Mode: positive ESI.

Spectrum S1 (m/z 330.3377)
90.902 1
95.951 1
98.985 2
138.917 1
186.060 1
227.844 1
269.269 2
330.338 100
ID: Tentative composition C20H44NO2+. A better scan would help confirm this. tR 258 s.

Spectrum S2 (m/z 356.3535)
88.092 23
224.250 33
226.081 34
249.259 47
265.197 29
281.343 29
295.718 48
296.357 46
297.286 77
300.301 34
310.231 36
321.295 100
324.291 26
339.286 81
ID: Tentative composition C22H46NO2+. A better scan would help confirm this. Much of the strong signal is not assigned to this ion. tR 260 s.

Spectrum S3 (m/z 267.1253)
101.060 10 C5H9O2+
107.049 81 C7H7O+
159.080 9 C11H11O+
161.081 5 C7H13O4+
267.123 100 C14H19O5+ (precursor)
ID: Tentative composition C14H19O5+. (p = 0.67). tR 260 s.

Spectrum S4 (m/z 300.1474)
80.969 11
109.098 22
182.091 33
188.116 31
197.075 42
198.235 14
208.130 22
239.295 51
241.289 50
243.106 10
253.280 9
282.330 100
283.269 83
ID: Tentative composition C14H23ClN3O2+. A better scan would help confirm this. Much of the strong signal is not assigned to this ion. tR 262 s.

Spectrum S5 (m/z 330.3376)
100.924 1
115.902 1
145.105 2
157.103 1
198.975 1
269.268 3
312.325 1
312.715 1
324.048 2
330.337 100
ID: The ion is C20H44NO2+. A better scan would help confirm this. tR 268 s.

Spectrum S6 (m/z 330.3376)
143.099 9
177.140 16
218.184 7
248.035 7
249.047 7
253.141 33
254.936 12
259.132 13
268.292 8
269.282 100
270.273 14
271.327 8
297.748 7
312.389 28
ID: Tentative composition C20H44NO2+. Much of the strong signal is not assigned to this ion. tR 269 s.

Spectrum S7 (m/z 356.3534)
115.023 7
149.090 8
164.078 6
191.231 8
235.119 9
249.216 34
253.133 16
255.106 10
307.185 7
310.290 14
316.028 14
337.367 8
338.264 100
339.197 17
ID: Tentative composition C22H46NO2+. A better scan would help confirm this. Much of the strong signal is not assigned to this ion. tR 270 s.

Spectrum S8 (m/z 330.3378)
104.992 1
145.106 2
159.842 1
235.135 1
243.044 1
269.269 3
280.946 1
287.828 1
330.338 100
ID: Tentative composition C20H44NO2+. A better scan would help confirm this. tR 279 s.

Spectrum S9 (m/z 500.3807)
98.060 4
117.092 11 C6H13O2+
133.086 100 C6H13O3+
157.160 11 C10H21O+
177.113 29 C8H17O4+
180.020 6
186.025 5 C3H8NO8+
201.186 16 C12H25O2+
232.917 5
263.938 5
288.097 5
308.228 5
371.228 6 C16H35O9+
476.957 5
ID: [M+NH4]+ of C24H50O9; best candidate, uncertain: CCCCCCCCOCCOCCOCCOCCOCCOCCOCCOCCO. (p = 0.64). tR 281 s.
Ranked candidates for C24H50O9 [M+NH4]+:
CCCCCCCCOCCOCCOCCOCCOCCOCCOCCOCCO: 64%
CCCCCCCCC(O)COCCOCCOCCOCCOCCOCCOCCO: 3%
not listed: 33%

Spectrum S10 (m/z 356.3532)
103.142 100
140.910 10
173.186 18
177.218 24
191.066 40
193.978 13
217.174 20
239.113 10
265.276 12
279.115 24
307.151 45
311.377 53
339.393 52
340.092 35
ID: Tentative composition C22H46NO2+. A better scan would help confirm this. Much of the strong signal is not assigned to this ion. tR 282 s.

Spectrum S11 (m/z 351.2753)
113.133 5 C8H17+
117.091 5 C6H13O2+
118.915 5
133.086 100 C6H13O3+
156.184 4
157.892 5
177.112 19 C8H17O4+
178.808 4
201.185 8 C12H25O2+
225.158 4
239.149 16 C10H23O6+
244.089 6
280.689 4
296.706 5
ID: [M+H]+ of C18H38O6; best candidate, uncertain: 3,6,9,12,15-Pentaoxatricosan-1-ol, CCCCCCCCOCCOCCOCCOCCOCCO. Class: Organooxygen compounds. (p = 0.68). tR 289 s.
Ranked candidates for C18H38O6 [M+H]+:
3,6,9,12,15-Pentaoxatricosan-1-ol, CCCCCCCCOCCOCCOCCOCCOCCO: 68%
not listed: 32%

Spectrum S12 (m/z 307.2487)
107.071 11 C4H11O3+
113.132 6 C8H17+
117.091 4 C6H13O2+
133.086 100 C6H13O3+
151.097 18 C6H15O4+
177.112 12 C8H17O4+
195.124 45 C8H19O5+
201.185 4 C12H25O2+
307.249 10 C16H35O5+ (precursor)
ID: Likely CCCCCCCCOCCOCCOCCOCCO (C16H34O5, [M+H]+). (p = 0.82). tR 295 s.
Ranked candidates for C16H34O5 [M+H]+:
CCCCCCCCOCCOCCOCCOCCO: 82%
not listed: 18%

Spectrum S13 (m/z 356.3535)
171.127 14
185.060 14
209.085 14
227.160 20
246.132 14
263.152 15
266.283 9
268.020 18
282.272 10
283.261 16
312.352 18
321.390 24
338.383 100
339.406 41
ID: Tentative composition C22H46NO2+. A better scan would help confirm this. Much of the strong signal is not assigned to this ion. tR 308 s.

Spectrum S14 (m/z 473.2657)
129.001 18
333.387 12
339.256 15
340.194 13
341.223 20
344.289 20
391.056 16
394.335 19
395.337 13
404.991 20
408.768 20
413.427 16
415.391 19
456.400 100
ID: Tentative composition C26H37N2O6+. A better scan would help confirm this. Much of the strong signal is not assigned to this ion. tR 314 s.

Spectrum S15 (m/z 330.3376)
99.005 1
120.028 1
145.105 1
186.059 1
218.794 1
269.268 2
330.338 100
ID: Tentative composition C20H44NO2+. A better scan would help confirm this. tR 316 s.

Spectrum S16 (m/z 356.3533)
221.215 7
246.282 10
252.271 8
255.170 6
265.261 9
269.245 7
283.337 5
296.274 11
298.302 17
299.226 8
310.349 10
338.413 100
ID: Tentative composition C22H46NO2+. Much of the strong signal is not assigned to this ion. tR 319 s.

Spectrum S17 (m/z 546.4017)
121.065 41 C8H9O+
133.086 100
147.081 12 C10H11O+
165.092 34 C10H13O2+
177.113 25
209.119 15 C12H17O3+
247.206 41 C17H27O+
280.802 9
291.233 60 C19H31O2+
376.413 6
403.234 15 C20H35O8+
444.356 7
503.706 6
537.476 6
ID: [M+NH4]+ of C29H52O8; a weak lead is CCCCCCCCCc1ccc(OCCOCCOCCOCCOCCOCCOCCO)cc1 or something close to it. (p = 0.51). tR 320 s.
Ranked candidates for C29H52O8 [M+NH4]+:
CCCCCCCCCc1ccc(OCCOCCOCCOCCOCCOCCOCCO)cc1: 21%
CCCCCCC(C)(C)c1ccc(OCCOCCOCCOCCOCCOCCOCCO)cc1: 17%
not listed: 62%

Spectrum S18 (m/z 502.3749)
113.096 5 C7H13O+
121.065 41 C8H9O+
131.897 5
133.086 100
147.081 7 C10H11O+
165.091 57 C10H13O2+
177.113 16
209.117 23 C12H17O3+
247.206 28 C17H27O+
264.270 14
291.232 56
359.207 43 C18H31O7+
ID: [M+NH4]+ of C27H48O7; a weak lead is CCCCCCCCCc1ccc(OCCOCCOCCOCCOCCOCCO)cc1 or something close to it. (p = 0.51). tR 323 s.
Ranked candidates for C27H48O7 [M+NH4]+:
CCCCCCCCCc1ccc(OCCOCCOCCOCCOCCOCCO)cc1: 37%
CCCCCCC(C)(C)c1ccc(OCCOCCOCCOCCOCCOCCO)cc1: 29%
CCC(C)CCC(CC)c1ccc(OCCOCCOCCOCCOCCOCCO)cc1: 4%
not listed: 30%

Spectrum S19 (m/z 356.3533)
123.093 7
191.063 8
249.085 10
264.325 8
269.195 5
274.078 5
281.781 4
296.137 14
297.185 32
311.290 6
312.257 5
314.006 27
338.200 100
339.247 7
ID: Tentative composition C22H46NO2+. Much of the strong signal is not assigned to this ion. tR 329 s.

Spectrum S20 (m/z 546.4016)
121.065 27 C8H9O+
133.086 100
147.081 9 C10H11O+
165.091 50 C10H13O2+
177.112 24
209.117 18 C12H17O3+
221.140 6
247.206 37 C17H27O+
270.337 7
291.232 86 C19H31O2+
335.260 6
403.233 13 C20H35O8+
514.080 5
530.391 6
ID: [M+NH4]+ of C29H52O8; a weak lead is CCCCCCCCCc1ccc(OCCOCCOCCOCCOCCOCCOCCO)cc1 or something close to it. (p = 0.51). tR 331 s.
Ranked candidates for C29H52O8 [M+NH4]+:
CCCCCCCCCc1ccc(OCCOCCOCCOCCOCCOCCOCCO)cc1: 21%
CCCCCCC(C)(C)c1ccc(OCCOCCOCCOCCOCCOCCOCCO)cc1: 17%
not listed: 62%

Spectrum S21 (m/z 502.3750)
121.065 43 C8H9O+
133.086 100
147.081 15 C10H11O+
165.091 61 C10H13O2+
176.102 6
177.112 17
209.117 23 C12H17O3+
247.206 37 C17H27O+
261.837 7
264.268 7
284.155 6
291.232 82
359.207 40 C18H31O7+
485.347 6
ID: [M+NH4]+ of C27H48O7; a weak lead is CCCCCCCCCc1ccc(OCCOCCOCCOCCOCCOCCO)cc1 or something close to it. Class: Benzene and substituted derivatives. (p = 0.51). tR 334 s.
Ranked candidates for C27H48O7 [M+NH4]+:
CCCCCCCCCc1ccc(OCCOCCOCCOCCOCCOCCO)cc1: 37%
CCCCCCC(C)(C)c1ccc(OCCOCCOCCOCCOCCOCCO)cc1: 29%
CCC(C)CCC(CC)c1ccc(OCCOCCOCCOCCOCCOCCO)cc1: 4%
not listed: 30%

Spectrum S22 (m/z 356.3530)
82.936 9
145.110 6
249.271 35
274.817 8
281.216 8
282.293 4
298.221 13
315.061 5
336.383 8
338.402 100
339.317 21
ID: Tentative composition C22H46NO2+. Much of the strong signal is not assigned to this ion. tR 341 s.

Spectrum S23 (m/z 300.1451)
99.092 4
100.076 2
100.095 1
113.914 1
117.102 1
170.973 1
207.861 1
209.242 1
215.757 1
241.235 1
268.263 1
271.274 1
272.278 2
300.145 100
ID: Small ions: 100.076 C5H10NO+, 99.092 C5H11N2+. No formula scored well. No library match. tR 347 s.

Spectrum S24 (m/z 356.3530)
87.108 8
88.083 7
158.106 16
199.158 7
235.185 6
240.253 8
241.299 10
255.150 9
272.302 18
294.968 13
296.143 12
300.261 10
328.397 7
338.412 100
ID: Tentative composition C22H46NO2+. Much of the strong signal is not assigned to this ion. tR 351 s.

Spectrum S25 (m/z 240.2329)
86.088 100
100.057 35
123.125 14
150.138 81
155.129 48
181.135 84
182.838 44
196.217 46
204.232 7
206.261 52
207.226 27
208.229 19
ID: Tentative composition C15H30NO+. A better scan would help confirm this. Much of the strong signal is not assigned to this ion. tR 354 s.

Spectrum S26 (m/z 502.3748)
121.065 34 C8H9O+
131.071 5 C6H11O3+
133.086 100
147.081 5 C10H11O+
165.091 52 C10H13O2+
177.112 23
209.117 21 C12H17O3+
215.848 5
225.089 7
247.207 30 C17H27O+
271.155 6 C14H23O5+
291.233 68
315.180 5
359.208 49 C18H31O7+
ID: [M+NH4]+ of C27H48O7; a weak lead is CCCCCCCCCc1ccc(OCCOCCOCCOCCOCCOCCO)cc1 or something close to it. (p = 0.51). tR 359 s.
Ranked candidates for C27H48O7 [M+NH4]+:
CCCCCCCCCc1ccc(OCCOCCOCCOCCOCCOCCO)cc1: 37%
CCCCCCC(C)(C)c1ccc(OCCOCCOCCOCCOCCOCCO)cc1: 29%
CCC(C)CCC(CC)c1ccc(OCCOCCOCCOCCOCCOCCO)cc1: 4%
not listed: 30%

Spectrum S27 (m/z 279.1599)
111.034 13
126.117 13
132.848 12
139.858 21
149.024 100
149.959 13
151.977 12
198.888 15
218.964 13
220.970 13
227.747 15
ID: Ion C16H23O4+, likely [M+H]+ of C16H22O4; structure open. tR 364 s.

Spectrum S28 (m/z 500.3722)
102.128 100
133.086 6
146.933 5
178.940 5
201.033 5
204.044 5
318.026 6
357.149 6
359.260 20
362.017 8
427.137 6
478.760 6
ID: Small ions: 133.086 C6H13O3+, 102.128 C6H16N+. No formula scored well. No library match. tR 366 s.

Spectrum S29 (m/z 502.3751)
121.065 51 C8H9O+
133.086 100
147.081 10 C10H11O+
165.091 60 C10H13O2+
177.112 31
209.118 28 C12H17O3+
247.206 46 C17H27O+
264.270 10 C18H34N+
291.232 84
325.688 7
343.146 5
359.207 46 C18H31O7+
434.819 5
485.347 12
ID: [M+NH4]+ of C27H48O7; a weak lead is CCCCCCCCCc1ccc(OCCOCCOCCOCCOCCOCCO)cc1 or something close to it. (p = 0.51). tR 369 s.
Ranked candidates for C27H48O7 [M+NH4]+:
CCCCCCCCCc1ccc(OCCOCCOCCOCCOCCOCCO)cc1: 37%
CCCCCCC(C)(C)c1ccc(OCCOCCOCCOCCOCCOCCO)cc1: 29%
CCC(C)CCC(CC)c1ccc(OCCOCCOCCOCCOCCOCCO)cc1: 4%
not listed: 30%

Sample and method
Source: Homo sapiens
Acquired on: LTQ Orbitrap Velos
Run details: strain: HEK293T; treatment: viral protein NSP2 plasmid; time: 48 h; material: cells
Title: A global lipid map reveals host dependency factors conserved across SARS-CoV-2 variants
